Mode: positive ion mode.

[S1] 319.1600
strong (>30%): 84.081 [C5H10N+] 319.161 [C12H23N4O6+ precursor] 110.071 [C5H8N3+] 70.065 [C4H8N+] 130.086 [C6H12NO2+] 116.071 [C5H10NO2+] 175.119 [C6H15N4O2+] 72.081 [C4H10N+] 156.077 [C6H10N3O2+] 128.070 [C6H10NO2+] 130.050 [C5H8NO3+]
medium (5-30%): 133.061 [C4H9N2O3+] 147.113 [C6H15N2O2+] 84.045 [C4H6NO+]
-> Best ion formula, uncertain: C12H23N4O6+. A better scan would help confirm this. Estimated probability 0.74. tR 0.3 min.

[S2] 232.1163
strong (>30%): 72.081 [C4H10N+] 128.071 [C6H10NO2+]
medium (5-30%): 84.081 [C5H10N+] 232.118 [C10H18NO5+ precursor] 100.076 [C5H10NO+] 70.065 [C4H8N+] 116.071 [C5H10NO2+] 101.079 130.086 [C6H12NO2+] 86.096 [C5H12N+] 133.061 214.107 [C10H16NO4+ (H2O lost)] 112.076 [C6H10NO+] 172.097 [C8H14NO3+ (C2H4O2 lost)]
-> C10H18NO5+; most likely C10H17NO5 as [M+H]+. No structure assigned. Estimated probability 0.81. tR 0.3 min.

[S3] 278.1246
strong (>30%): 84.081 [C5H10N+] 278.123 [C11H20NO7+ precursor] 130.086 [C6H12NO2+] 84.045 [C4H6NO+] 130.050 [C5H8NO3+]
medium (5-30%): 158.063 191.045 232.118 [C10H18NO5+ (CH2O2 lost)] 260.113 [C11H18NO6+ (H2O lost)] 85.029 [C4H5O2+] 148.060 [C5H10NO4+] 231.133 214.107 [C10H16NO4+ (CH2O2 + H2O lost)] 70.065 [C4H8N+]
-> Best ion formula, uncertain: C11H20NO7+. A better scan would help confirm this. Estimated probability 0.72. tR 0.3 min.
Possible structures for C11H19NO7 [M+H]+ (probability): O=C(CN1CCCC1C(=O)O)C(O)C(O)C(O)CO: 0.15 | N-(1-Deoxy-1-fructosyl)proline, O=C(O)C1CCCN1CC1(O)OC(CO)C(O)C1O: 0.10 | O=C(O)C1CCCN1CC1(O)OCC(O)C(O)C1O: 0.07 | O=C(OCC1(O)OC(CO)C(O)C1O)C1CCCN1: 0.03 | none of these: 0.65

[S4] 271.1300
strong (>30%): 170.081 [C8H12NO3+] 84.081 [C5H10N+] 70.065 [C4H8N+] 271.130 [C12H19N2O5+ precursor] 110.071 116.071 [C5H10NO2+]
medium (5-30%): 124.039 [C6H6NO2+] 122.071 85.029 [C4H5O2+] 254.066 166.098 128.071 [C6H10NO2+] 130.086 [C6H12NO2+] 136.062
-> C12H19N2O5+; most likely C12H18N2O5 as [M+H]+. No structure assigned. Estimated probability 0.72. tR 0.3 min.

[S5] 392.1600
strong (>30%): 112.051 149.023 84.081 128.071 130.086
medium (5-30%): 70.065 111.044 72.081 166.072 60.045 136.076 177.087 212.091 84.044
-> Fragments with one fitting formula: 84.081 C5H10N+, 84.044 C4H6NO+, 72.081 C4H10N+, 70.065 C4H8N+, 60.045 C2H6NO+. Commonly read as 84.081 (lysine or pipecolate immonium), 84.044 (glutamate or glutamine fragment), 70.065 (proline immonium), though other structures fit. Candidate ion formulas, none certain: C22H22N3O4+ (96% of fragment height). tR 0.3 min.

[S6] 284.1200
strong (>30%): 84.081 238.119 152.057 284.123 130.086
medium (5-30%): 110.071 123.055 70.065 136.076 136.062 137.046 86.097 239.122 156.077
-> Fragments with one fitting formula: 86.097 C5H12N+, 84.081 C5H10N+, 70.065 C4H8N+. Commonly read as 84.081 (lysine or pipecolate immonium), 70.065 (proline immonium), though other structures fit. tR 0.3 min.

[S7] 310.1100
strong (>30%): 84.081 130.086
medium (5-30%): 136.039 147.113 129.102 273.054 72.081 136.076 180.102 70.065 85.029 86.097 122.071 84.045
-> Fragments with one fitting formula: 86.097 C5H12N+, 85.029 C4H5O2+, 84.081 C5H10N+, 84.045 C4H6NO+, 72.081 C4H10N+, 70.065 C4H8N+. Commonly read as 84.081 (lysine or pipecolate immonium), though other structures fit. tR 0.3 min.

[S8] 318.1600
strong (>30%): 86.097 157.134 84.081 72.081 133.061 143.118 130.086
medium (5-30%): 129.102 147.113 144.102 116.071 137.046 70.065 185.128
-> Fragments with one fitting formula: 147.113 C6H15N2O2+, 116.071 C5H10NO2+, 86.097 C5H12N+, 84.081 C5H10N+, 72.081 C4H10N+, 70.065 C4H8N+. Commonly read as 86.097 (leucine or isoleucine immonium), 84.081 (lysine or pipecolate immonium), 70.065 (proline immonium), though other structures fit. tR 0.4 min.

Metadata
Source: Mus musculus
Mass spectrometer: Q Exactive
Preparation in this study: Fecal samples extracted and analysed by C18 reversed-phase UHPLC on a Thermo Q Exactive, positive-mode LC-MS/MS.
Sample: strain: C57BL/6N; latitude and longitude as deposited: 42.06 N, 87.67 W; material: feces; treatment: control (no sleep disruption); medium: regular chow diet; method: C18 RP UHPLC, Q Exactive, positive mode; time: before sleep disruption
Data set: ONR MouseStudy
Tags: Sleep Disruption
MassIVE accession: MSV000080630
